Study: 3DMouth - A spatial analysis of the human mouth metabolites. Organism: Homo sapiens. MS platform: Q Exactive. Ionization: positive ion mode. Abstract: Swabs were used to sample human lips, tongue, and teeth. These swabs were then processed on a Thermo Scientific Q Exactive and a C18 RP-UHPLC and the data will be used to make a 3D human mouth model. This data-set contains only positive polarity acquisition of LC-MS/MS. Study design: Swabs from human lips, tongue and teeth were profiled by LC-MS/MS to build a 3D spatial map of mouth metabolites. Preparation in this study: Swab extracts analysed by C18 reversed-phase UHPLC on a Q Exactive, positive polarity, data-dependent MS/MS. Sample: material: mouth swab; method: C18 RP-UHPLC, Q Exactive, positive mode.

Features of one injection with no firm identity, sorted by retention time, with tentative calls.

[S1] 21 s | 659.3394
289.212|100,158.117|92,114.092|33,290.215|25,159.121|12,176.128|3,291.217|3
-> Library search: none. Ranked ion formulas (unconfirmed): C31H51N2O13+ 0.09.

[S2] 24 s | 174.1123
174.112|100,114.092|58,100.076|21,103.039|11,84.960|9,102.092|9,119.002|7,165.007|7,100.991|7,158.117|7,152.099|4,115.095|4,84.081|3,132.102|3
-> Likely formula C8H15NO3 ([M+H]+, ion C8H16NO3+). Estimated probability 0.83.
Fragment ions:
174.112: C8H16NO3+ (precursor)
132.102: C6H14NO2+ (C2H2O lost)
114.092: C6H12NO+ (C2H4O2 lost)
103.039: C4H7O3+ (C4H9N lost)
102.092: C5H12NO+ (C3H4O2 lost)
100.076: C5H10NO+ (C3H6O2 lost)
84.081: C5H10N+ (C3H6O3 lost)

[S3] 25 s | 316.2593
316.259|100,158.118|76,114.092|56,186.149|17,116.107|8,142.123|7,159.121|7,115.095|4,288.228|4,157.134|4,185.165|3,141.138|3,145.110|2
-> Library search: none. Ranked ion formulas (unconfirmed): C16H34N3O3+ 0.49.

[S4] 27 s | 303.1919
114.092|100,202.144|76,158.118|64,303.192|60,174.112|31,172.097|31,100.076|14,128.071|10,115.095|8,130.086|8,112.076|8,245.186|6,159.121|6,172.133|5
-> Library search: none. Ranked ion formulas (unconfirmed): C14H27N2O5+ 0.31.

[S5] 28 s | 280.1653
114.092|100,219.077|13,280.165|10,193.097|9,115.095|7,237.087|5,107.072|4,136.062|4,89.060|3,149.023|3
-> Likely formula C14H21N3O3 ([M+H]+, ion C14H22N3O3+). Estimated probability 0.89.
Fragment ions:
280.165: C14H22N3O3+ (precursor)
193.097: C10H13N2O2+ (C4H9NO lost)
114.092: C6H12NO+

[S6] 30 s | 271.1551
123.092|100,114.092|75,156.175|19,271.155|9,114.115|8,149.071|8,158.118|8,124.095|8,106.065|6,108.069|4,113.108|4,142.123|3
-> Ion formula probably C15H19N4O+. Estimated probability 0.70.
Structure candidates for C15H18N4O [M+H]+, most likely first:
1,3-bis(5-amino-2-methylphenyl)urea, Cc1ccc(N)cc1NC(=O)Nc1cc(N)ccc1C (45%)
1,3-bis(3-amino-4-methylphenyl)urea, Cc1ccc(NC(=O)Nc2ccc(C)c(N)c2)cc1N (5%)
1,3-bis(3-amino-2-methylphenyl)urea, Cc1c(N)cccc1NC(=O)Nc1cccc(N)c1C (3%)
none of these (47%)
Fragment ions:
271.155: C15H19N4O+ (precursor)
149.071: C8H9N2O+
123.092: C7H11N2+
114.092: C6H12NO+
106.065: C7H8N+

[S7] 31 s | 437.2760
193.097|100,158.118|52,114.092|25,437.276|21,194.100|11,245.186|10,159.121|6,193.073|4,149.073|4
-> Ion formula probably C22H37N4O5+. Estimated probability 0.61.
Fragment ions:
437.276: C22H37N4O5+ (precursor)
245.186: C12H25N2O3+
193.097: C10H13N2O2+
158.118: C8H16NO2+
114.092: C6H12NO+

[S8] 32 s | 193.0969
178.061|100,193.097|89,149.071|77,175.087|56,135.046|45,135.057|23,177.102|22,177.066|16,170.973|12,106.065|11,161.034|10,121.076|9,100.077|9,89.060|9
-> Likely formula C10H12N2O2 ([M+H]+, ion C10H13N2O2+). Estimated probability 0.86.
Fragment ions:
193.097: C10H13N2O2+ (precursor)
177.066: C9H9N2O2+ (CH4 lost)
175.087: C10H11N2O+ (H2O lost)
149.071: C8H9N2O+ (C2H4O lost)
135.057: C7H7N2O+ (C3H6O lost)
135.046: C8H7O2+ (C2H6N2 lost)
121.076: C7H9N2+ (C3H4O2 lost)
106.065: C7H8N+ (C3H5NO2 lost)
100.077: C5H10NO+ (C5H3NO lost)
